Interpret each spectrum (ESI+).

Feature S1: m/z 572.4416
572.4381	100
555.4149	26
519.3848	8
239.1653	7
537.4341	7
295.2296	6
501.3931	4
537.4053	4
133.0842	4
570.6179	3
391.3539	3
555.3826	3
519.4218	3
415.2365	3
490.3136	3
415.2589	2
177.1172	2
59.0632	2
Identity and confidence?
Precursor loses NH3 to 555.4149, H2O + NH3 to 537.4053. Tentative composition C34H58N3O4+. Estimated probability 0.52. RT = 71 s

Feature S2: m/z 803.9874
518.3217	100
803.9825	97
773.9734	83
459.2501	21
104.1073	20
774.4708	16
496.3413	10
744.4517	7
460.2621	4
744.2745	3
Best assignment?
Precursor loses CH2O to 773.9734. Fragments with one fitting formula: 104.1073 C5H14NO+. RT = 104 s

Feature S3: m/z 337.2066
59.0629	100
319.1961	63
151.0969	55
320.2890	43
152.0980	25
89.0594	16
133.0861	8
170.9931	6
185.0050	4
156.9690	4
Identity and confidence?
Precursor loses H2O to 319.1961. Fragments with one fitting formula: 133.0861 C6H13O3+, 89.0594 C4H9O2+. RT = 112 s

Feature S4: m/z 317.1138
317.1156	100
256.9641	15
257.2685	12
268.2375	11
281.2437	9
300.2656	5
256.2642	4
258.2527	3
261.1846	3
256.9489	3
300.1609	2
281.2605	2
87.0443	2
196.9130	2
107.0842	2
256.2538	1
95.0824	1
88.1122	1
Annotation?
Fragments with one fitting formula: 88.1122 C5H14N+, 87.0443 C4H7O2+. RT = 119 s

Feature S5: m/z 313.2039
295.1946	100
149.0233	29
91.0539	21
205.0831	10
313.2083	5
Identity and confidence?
Fragments with one fitting formula: 91.0539 C7H7+. Tentative formulas, best first: C16H30N2O2P+ 0.68. If right, neutral C16H29N2O2P, [M+H]+. RT = 134 s

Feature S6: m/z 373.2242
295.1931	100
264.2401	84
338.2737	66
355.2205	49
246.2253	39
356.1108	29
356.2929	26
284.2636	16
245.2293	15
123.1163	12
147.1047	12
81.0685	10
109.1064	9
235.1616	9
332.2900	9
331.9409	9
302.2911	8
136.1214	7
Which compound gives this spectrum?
Fragments with one fitting formula: 123.1163 C9H15+. RT = 138 s

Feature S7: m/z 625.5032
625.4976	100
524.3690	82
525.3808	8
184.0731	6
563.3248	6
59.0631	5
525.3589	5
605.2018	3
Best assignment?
Tentative formulas, best first: C37H69O7+ 0.11. RT = 144 s

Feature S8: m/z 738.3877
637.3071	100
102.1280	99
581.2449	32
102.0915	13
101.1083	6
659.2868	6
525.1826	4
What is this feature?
Fragments with one fitting formula: 102.1280 C6H16N+, 102.0915 C5H12NO+. RT = 164 s

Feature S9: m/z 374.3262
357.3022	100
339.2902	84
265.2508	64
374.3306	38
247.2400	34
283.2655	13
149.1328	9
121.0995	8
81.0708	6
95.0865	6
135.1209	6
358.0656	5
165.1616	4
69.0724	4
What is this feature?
The ion is C21H44NO4+. This ion alone may not settle the call. Estimated probability 0.91. RT = 178 s

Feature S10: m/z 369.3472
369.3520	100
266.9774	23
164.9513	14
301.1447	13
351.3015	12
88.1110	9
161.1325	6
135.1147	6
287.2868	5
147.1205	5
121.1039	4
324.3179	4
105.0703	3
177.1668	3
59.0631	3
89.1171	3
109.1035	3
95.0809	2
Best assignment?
Fragments with one fitting formula: 161.1325 C12H17+, 105.0703 C8H9+, 88.1110 C5H14N+. RT = 180 s

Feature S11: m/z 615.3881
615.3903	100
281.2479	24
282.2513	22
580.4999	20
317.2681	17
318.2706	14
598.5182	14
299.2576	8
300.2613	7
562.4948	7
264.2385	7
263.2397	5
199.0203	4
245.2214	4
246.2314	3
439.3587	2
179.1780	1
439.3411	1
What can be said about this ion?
The ion is C34H56NaO8+. This ion alone may not settle the call. RT = 182 s

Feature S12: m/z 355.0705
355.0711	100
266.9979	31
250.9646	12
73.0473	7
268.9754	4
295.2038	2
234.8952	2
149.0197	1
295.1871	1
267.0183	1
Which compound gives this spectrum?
Likely siloxane background ion. Estimated probability 0.95. RT = 182 s

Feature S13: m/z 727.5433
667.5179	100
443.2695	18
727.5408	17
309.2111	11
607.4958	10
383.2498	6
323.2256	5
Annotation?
Precursor loses C2H4O2 to 667.5179. Tentative formulas, best first: C38H81O8P2+ 0.09. RT = 196 s

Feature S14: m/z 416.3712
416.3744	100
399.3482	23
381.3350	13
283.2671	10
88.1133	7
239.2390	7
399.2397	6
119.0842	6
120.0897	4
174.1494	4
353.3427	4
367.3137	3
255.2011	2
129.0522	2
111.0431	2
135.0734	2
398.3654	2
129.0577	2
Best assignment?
Fragments with one fitting formula: 174.1494 C9H20NO2+. RT = 216 s

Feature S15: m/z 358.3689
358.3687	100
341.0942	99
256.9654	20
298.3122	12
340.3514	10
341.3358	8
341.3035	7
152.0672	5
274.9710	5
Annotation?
Tentative composition C22H48NO2+. The call may need more than this one scan. RT = 225 s

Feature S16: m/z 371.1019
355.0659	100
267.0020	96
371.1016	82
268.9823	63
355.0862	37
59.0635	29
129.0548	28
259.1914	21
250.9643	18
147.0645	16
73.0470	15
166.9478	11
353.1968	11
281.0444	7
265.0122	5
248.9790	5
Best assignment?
Likely siloxane background ion. Estimated probability 0.95. RT = 236 s

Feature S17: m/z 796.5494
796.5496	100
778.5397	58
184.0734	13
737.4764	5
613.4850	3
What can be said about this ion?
Precursor loses H2O to 778.5397. Fragment formulas: 778.5397 C44H77NO8P+, 737.4764 C41H70O9P+, 184.0734 C5H15NO4P+. Ion C44H79NO9P+, likely [M+H]+ of C44H78NO9P; structure open. Likely class: Glycerophospholipids. Estimated probability 0.81. RT = 250 s

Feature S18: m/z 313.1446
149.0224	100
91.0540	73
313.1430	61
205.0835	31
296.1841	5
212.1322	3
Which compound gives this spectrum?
Main product ions: 149.0224 C8H5O3+, 91.0540 C7H7+. Likely Benzyl butyl phthalate, CCCCOC(=O)c1ccccc1C(=O)OCc1ccccc1 or a close isomer (C19H20O4, [M+H]+). Likely class: Benzene and substituted derivatives. Estimated probability 0.81. RT = 261 s.
Candidates for C19H20O4 [M+H]+, with the chance of each: Benzyl butyl phthalate, CCCCOC(=O)c1ccccc1C(=O)OCc1ccccc1 45% | not listed 55%

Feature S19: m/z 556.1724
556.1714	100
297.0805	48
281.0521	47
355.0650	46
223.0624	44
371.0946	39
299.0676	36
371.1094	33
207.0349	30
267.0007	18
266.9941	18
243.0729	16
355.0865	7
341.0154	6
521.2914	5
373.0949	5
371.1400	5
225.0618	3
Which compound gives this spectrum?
Likely siloxane background ion. Estimated probability 0.95. RT = 261 s

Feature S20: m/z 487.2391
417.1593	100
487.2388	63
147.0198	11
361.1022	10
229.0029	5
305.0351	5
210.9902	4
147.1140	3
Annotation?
Fragments: 417.1593 C19H31O6P2+, 229.0029 C5H11O6P2+, 147.0198 C5H8O3P+. Ion C24H41O6P2+, likely [M+H]+ of C24H40O6P2; structure open. Estimated probability 0.78. RT = 310 s.
Candidates for C24H40O6P2 [M+H]+, with the chance of each: CC(C)(C)COP1OCC2(CO1)COP(Oc1ccc(C(C)(C)C)cc1C(C)(C)C)OC2 (in silico) 20% | not listed 80%

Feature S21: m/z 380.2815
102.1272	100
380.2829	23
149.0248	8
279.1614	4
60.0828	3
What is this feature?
Fragments with one fitting formula: 102.1272 C6H16N+. RT = 312 s

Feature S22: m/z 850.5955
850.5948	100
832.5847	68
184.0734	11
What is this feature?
Precursor loses H2O to 832.5847. Assigned ions: 832.5847 C48H83NO8P+, 184.0734 C5H15NO4P+. Probably PC 40:6;O, C48H84NO9P, as [M+H]+. Estimated probability 0.85. RT = 314 s

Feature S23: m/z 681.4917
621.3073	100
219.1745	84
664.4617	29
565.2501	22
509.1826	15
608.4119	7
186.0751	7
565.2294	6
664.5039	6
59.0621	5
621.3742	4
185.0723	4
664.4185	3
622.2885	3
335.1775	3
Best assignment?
Precursor loses NH3 to 664.4617. Tentative composition C36H71N2NaO6P+. This ion alone may not settle the call. RT = 330 s

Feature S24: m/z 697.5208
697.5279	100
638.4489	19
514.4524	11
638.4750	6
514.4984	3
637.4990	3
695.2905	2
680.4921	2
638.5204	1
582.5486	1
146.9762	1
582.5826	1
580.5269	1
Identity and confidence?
Precursor loses C2H4O2 to 637.4990. Probably SM 32:1;O2, C37H75N2O6P, as [M+Na]+. Estimated probability 0.76. RT = 333 s

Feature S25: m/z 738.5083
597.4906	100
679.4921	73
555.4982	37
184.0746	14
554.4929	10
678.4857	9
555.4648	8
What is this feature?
Precursor loses C2H8NO4P to 597.4906. Fragments: 678.4857 C39H69NO6P+, 597.4906 C39H65O4+, 555.4982 C34H67O5+, 554.4929 C37H64NO2+, 184.0746 C12H10NO+. Tentative composition C41H73NO8P+. Estimated probability 0.57. RT = 343 s

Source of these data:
Study design: Serum from people with fatty liver disease (NAFLD/NASH) was collected at baseline and after 1 and 12 months of subcutaneous leptin treatment. The study asks how the serum metabolome changes during leptin administration.
Method: positive mode QTOF
Run type: pooled QC
Dataset: Metabolomics Workbench ST000677 - GNPS - Nonalcoholic steatohepatitis (NASH) changes with S.Q. Leptin administrations
